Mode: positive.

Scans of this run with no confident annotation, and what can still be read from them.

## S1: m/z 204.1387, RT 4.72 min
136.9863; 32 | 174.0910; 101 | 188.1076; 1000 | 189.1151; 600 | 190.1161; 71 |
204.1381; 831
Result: Ion C13H18NO+, likely [M+H]+ of C13H17NO; structure open. This scan alone may not settle the call. (p = 0.78).
Annotated peaks: 174.0910: C11H12NO+ (loss of C2H6); 188.1076: C12H14NO+ (loss of CH4); 189.1151: C12H15NO+•; 204.1381: C13H18NO+ (precursor)

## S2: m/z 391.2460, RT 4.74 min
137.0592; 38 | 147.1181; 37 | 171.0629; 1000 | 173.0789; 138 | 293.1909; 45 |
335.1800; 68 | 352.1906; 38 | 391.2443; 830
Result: Ion C21H36NaO5+, likely [M+Na]+ of C21H36O5; structure open. Likely class: Benzene and substituted derivatives. (p = 0.76).
Annotated peaks: 171.0629: C6H12NaO4+; 173.0789: C6H14NaO4+; 391.2443: C21H36NaO5+ (precursor)

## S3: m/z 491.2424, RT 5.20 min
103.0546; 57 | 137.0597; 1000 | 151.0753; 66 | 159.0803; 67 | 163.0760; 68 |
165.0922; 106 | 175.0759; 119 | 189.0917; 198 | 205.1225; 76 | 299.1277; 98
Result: Tentative composition C30H35O6+. (p = 0.81).
Annotated peaks: 103.0546: C8H7+; 137.0597: C8H9O2+; 151.0753: C9H11O2+; 159.0803: C11H11O+; 163.0760: C10H11O2+; 175.0759: C11H11O2+; 189.0917: C12H13O2+; 205.1225: C13H17O2+; 299.1277: C18H19O4+

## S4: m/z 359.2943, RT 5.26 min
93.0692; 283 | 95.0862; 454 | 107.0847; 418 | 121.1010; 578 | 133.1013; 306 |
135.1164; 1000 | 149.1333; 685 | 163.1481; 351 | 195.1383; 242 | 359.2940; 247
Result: [M+H-H2O]+ of C24H40O3; best candidate, uncertain: Lithocholic acid, CC(CCC(=O)O)C1CCC2C3CCC4CC(O)CCC4(C)C3CCC12C. Likely class: Steroids and steroid derivatives. (p = 0.60).
Ranked candidates for C24H40O3 [M+H-H2O]+: Lithocholic acid, CC(CCC(=O)O)C1CCC2C3CCC4CC(O)CCC4(C)C3CCC12C 0.60; CC(CCC(=O)O)C1CCC2C3CCC4CCCC(O)C4(C)C3CCC12C 0.04; 7alpha-Hydroxy-5beta-cholan-24-oic Acid, CC(CCC(=O)O)C1CCC2C3C(O)CC4CCCCC4(C)C3CCC12C 0.03; none of these 0.33
Annotated peaks: 93.0692: C7H9+; 95.0862: C7H11+; 107.0847: C8H11+; 121.1010: C9H13+; 133.1013: C10H13+; 135.1164: C10H15+; 149.1333: C11H17+; 163.1481: C12H19+; 195.1383: C12H19O2+; 359.2940: C24H39O2+ (precursor)

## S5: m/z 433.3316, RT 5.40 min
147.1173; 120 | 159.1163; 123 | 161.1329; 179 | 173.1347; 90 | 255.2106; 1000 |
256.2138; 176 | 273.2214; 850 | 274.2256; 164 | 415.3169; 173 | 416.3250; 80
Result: Tentatively Barbourgenin, CC1C2C(CC3C4CCC5CC(O)CCC5(C)C4CCC32C)OC12CCC(CO)CO2 or a related isomer (C27H44O4, [M+H]+). (p = 0.50).
Annotated peaks: 147.1173: C11H15+; 159.1163: C12H15+; 161.1329: C12H17+; 255.2106: C19H27+; 273.2214: C19H29O+

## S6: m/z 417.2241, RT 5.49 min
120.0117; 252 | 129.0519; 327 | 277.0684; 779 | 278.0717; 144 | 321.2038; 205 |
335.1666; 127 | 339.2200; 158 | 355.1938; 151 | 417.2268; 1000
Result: Tentatively CCCCCCCCCCOC(=O)c1ccccc1C(=O)OCCOCCO or a related isomer (C22H34O6, [M+Na]+). Likely class: Benzene and substituted derivatives. (p = 0.57).
Ranked candidates for C22H34O6 [M+Na]+: CCCCCCCCCCOC(=O)c1ccccc1C(=O)OCCOCCO 0.57; none of these 0.43
Annotated peaks: 129.0519: C4H10NaO3+; 277.0684: C12H14NaO6+; 321.2038: C17H30NaO4+ (loss of C5H4O2); 417.2268: C22H34NaO6+ (precursor)

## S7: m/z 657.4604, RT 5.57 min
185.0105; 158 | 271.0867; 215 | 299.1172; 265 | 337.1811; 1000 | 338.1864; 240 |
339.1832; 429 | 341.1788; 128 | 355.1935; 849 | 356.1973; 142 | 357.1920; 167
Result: Formula candidates: C35H66N2O7P+ (97% of fragment height). If right, neutral C35H65N2O7P, [M+H]+. If C35H66N2O7P+: fragments: 339.1832 C17H28N2O3P+, 337.1811 C22H25O3+, 185.0105 C6H6N2O3P+. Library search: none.

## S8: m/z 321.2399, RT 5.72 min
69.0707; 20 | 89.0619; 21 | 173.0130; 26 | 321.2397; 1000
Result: Ion formula C18H34NaO3+; adduct and structure open. This scan alone may not settle the call.

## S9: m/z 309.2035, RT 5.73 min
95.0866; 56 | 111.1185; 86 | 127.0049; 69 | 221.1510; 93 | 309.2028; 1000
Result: [M+Na]+ of C16H30O4; best candidate, uncertain: 2,2,4-Trimethyl-1,3-pentadienol diisobutyrate, CC(C)C(=O)OCC(C)(C)C(OC(=O)C(C)C)C(C)C.

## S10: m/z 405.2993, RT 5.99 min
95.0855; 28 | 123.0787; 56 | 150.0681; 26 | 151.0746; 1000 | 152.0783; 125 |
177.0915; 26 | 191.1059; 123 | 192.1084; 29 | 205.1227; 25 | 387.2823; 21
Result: Tentative composition C25H41O4+. Another ion of the same compound would help confirm this. (p = 0.62).
Annotated peaks: 151.0746: C9H11O2+; 191.1059: C12H15O2+

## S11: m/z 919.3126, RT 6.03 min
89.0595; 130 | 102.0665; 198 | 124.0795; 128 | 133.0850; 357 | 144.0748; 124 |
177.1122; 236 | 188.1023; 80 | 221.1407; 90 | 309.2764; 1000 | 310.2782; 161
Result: By mass alone: 102.0665 C3H8N3O+, 89.0595 C4H9O2+. No confident formula. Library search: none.

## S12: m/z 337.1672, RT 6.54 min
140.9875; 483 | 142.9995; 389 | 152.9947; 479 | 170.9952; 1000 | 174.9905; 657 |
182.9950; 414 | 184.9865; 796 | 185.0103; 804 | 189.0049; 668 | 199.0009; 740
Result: Reads as metal adduct ion. (p = 0.62)

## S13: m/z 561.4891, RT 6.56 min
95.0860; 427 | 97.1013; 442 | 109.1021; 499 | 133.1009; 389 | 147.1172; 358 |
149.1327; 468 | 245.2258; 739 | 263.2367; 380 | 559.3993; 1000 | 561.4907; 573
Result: Ion formula C36H65O4+; adduct and structure open. Likely class: Fatty Acyls. (p = 1.00).
Annotated peaks: 95.0860: C7H11+; 97.1013: C7H13+; 109.1021: C8H13+; 133.1009: C10H13+; 147.1172: C11H15+; 149.1327: C11H17+; 245.2258: C18H29+; 263.2367: C18H31O+; 561.4907: C36H65O4+ (precursor)

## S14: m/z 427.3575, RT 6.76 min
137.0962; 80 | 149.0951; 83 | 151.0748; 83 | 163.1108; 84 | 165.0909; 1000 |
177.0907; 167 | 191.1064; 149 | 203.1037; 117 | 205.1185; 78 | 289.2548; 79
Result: Ion C29H47O2+, likely [M+H]+ of C29H46O2; structure open. Likely class: Prenol lipids. This scan alone may not settle the call. (p = 0.79).
Ranked candidates for C29H46O2 [M+H]+: CC(C)=CCCC(C)=CCCC(C)CCCC1(C)CCc2c(C)c(O)c(C)c(C)c2O1 0.12; none of these 0.88
Annotated peaks: 137.0962: C9H13O+; 151.0748: C9H11O2+; 165.0909: C10H13O2+; 177.0907: C11H13O2+; 191.1064: C12H15O2+

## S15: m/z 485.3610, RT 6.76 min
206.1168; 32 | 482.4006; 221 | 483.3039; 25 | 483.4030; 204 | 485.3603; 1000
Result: Tentative composition C29H50NaO4+. Another ion of the same compound would help confirm this.

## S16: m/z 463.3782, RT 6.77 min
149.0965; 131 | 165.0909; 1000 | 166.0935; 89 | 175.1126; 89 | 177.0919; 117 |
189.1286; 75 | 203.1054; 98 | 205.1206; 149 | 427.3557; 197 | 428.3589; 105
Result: Tentative composition C29H51O4+. Another ion of the same compound would help confirm this. (p = 0.81).
Annotated peaks: 149.0965: C10H13O+; 165.0909: C10H13O2+; 175.1126: C12H15O+; 177.0919: C11H13O2+; 427.3557: C29H47O2+ (loss of 2 H2O)

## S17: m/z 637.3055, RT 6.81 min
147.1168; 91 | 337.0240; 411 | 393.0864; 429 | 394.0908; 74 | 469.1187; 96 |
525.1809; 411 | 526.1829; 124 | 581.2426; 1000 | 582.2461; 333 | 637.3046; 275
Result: Tentative composition C33H51O8P2+. (p = 0.58).
Ranked candidates for C33H50O8P2 [M+H]+: CC(C)(C)c1ccc(OP2(=O)OCC3(CO2)COP(=O)(Oc2ccc(C(C)(C)C)cc2C(C)(C)C)OC3)c(C(C)(C)C)c1 0.47; none of these 0.53
Annotated peaks: 147.1168: C11H15+; 337.0240: C11H15O8P2+; 393.0864: C15H23O8P2+; 469.1187: C21H27O8P2+; 525.1809: C25H35O8P2+; 581.2426: C29H43O8P2+ (loss of C4H8); 637.3046: C33H51O8P2+ (precursor)

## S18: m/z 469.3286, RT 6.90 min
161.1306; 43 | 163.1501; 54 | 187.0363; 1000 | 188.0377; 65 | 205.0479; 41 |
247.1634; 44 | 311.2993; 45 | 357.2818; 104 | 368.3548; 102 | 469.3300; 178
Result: Tentative composition C28H46NaO4+. Another ion of the same compound would help confirm this. (p = 0.86).
Annotated peaks: 187.0363: C9H8NaO3+; 205.0479: C9H10NaO4+; 469.3300: C28H46NaO4+ (precursor)

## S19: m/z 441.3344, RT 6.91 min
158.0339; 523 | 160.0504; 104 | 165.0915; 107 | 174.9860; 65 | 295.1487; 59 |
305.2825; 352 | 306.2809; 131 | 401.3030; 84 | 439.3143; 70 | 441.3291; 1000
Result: Ion C27H46NaO3+, likely [M+Na]+ of C27H46O3; structure open. Another ion of the same compound would help confirm this. (p = 0.76).
Annotated peaks: 158.0339: C8H7NaO2+•; 160.0504: C8H9NaO2+•; 165.0915: C10H13O2+; 305.2825: C19H38NaO+; 401.3030: C24H42NaO3+ (loss of C3H4); 441.3291: C27H46NaO3+ (precursor)

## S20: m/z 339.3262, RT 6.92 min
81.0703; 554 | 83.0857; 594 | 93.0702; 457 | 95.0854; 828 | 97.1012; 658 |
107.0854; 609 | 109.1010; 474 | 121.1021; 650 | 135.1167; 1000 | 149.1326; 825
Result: Ion C22H43O2+, likely [M+H]+ of C22H42O2; structure open. (p = 0.74).
Annotated peaks: 81.0703: C6H9+; 83.0857: C6H11+; 93.0702: C7H9+; 95.0854: C7H11+; 97.1012: C7H13+; 107.0854: C8H11+; 109.1010: C8H13+; 121.1021: C9H13+; 135.1167: C10H15+; 149.1326: C11H17+

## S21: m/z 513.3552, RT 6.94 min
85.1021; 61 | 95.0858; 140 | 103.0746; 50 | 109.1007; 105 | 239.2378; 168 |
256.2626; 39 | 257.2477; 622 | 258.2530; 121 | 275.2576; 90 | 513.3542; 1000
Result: Tentative composition C30H50NaO5+. Another ion of the same compound would help confirm this. (p = 0.63).
Annotated peaks: 85.1021: C6H13+; 95.0858: C7H11+; 103.0746: C5H11O2+; 109.1007: C8H13+; 239.2378: C16H31O+; 257.2477: C16H33O2+; 275.2576: C16H35O3+; 513.3542: C30H50NaO5+ (precursor)

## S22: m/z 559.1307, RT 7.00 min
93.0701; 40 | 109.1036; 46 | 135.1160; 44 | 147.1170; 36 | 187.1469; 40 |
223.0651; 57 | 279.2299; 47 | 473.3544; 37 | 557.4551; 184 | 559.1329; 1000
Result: By mass alone: 147.1170 C11H15+, 93.0701 C7H9+. No confident formula. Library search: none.

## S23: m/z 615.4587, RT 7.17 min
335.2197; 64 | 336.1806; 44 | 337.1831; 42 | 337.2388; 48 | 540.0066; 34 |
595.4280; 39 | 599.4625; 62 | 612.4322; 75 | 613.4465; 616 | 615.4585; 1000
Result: Tentative composition C36H64NaO6+. This scan alone may not settle the call.

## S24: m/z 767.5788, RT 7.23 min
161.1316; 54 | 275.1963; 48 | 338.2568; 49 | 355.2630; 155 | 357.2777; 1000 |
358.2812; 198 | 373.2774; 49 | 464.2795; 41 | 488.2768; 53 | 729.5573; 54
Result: Ion C48H79O7+, likely [M+H]+ of C48H78O7; structure open. This scan alone may not settle the call. (p = 0.70).
Ranked candidates for C48H78O7 [M+H]+: CC(CCC(=O)OC1CCC2(C)C(C1)CC(O)C1C2CCC2(C)C(C(C)CCC(=O)O)CCC12)C1CCC2C3C(O)CC4CC(O)CCC4(C)C3CCC12C 0.08; CC(CCC(=O)OC1CCC2(C)C(CCC3C2CC(O)C2(C)C(C(C)CCC(=O)O)CCC32)C1)C1CCC2C3CCC4CC(O)CCC4(C)C3CC(O)C12C 0.06; none of these 0.86
Annotated peaks: 161.1316: C12H17+; 355.2630: C24H35O2+; 357.2777: C24H37O2+

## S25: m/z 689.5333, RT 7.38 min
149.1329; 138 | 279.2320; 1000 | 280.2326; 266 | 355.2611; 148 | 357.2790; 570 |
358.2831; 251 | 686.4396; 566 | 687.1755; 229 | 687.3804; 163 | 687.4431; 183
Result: By mass alone: 149.1329 C11H17+. No confident formula. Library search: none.

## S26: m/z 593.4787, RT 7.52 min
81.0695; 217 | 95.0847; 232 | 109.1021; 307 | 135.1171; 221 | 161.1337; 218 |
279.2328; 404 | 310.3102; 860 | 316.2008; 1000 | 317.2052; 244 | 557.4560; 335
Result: Tentative composition C36H65O6+.

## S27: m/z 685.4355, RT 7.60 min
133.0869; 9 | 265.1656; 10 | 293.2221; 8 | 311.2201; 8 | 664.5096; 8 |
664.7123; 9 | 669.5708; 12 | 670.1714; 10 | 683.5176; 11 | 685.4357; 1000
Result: Ion formula C42H63NaO4P+; adduct and structure open. Another ion of the same compound would help confirm this.

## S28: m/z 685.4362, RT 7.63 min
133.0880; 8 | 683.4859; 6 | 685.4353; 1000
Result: Ion formula C42H63NaO4P+; adduct and structure open. Another ion of the same compound would help confirm this.

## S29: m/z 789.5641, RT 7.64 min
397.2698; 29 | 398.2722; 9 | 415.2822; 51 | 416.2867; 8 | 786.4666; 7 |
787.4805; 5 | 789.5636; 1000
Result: Tentatively CC(CCC(=O)O)C1CCC2C3C(O)CC4CC(OC(=O)CCC(C)C5CCC6C7CCC8CC(O)CCC8(C)C7CC(O)C56C)CCC4(C)C3CCC12C or a related isomer (C48H78O7, [M+Na]+). This scan alone may not settle the call. (p = 0.65).
Annotated peaks: 397.2698: C24H38NaO3+; 415.2822: C24H40NaO4+; 789.5636: C48H78NaO7+ (precursor)

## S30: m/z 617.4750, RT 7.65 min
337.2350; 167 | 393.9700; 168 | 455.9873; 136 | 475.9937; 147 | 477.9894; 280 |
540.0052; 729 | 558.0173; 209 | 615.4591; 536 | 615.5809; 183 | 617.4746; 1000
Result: Tentative composition C36H66NaO6+. This scan alone may not settle the call. Some main peaks are unassigned, so the spectrum may be mixed.
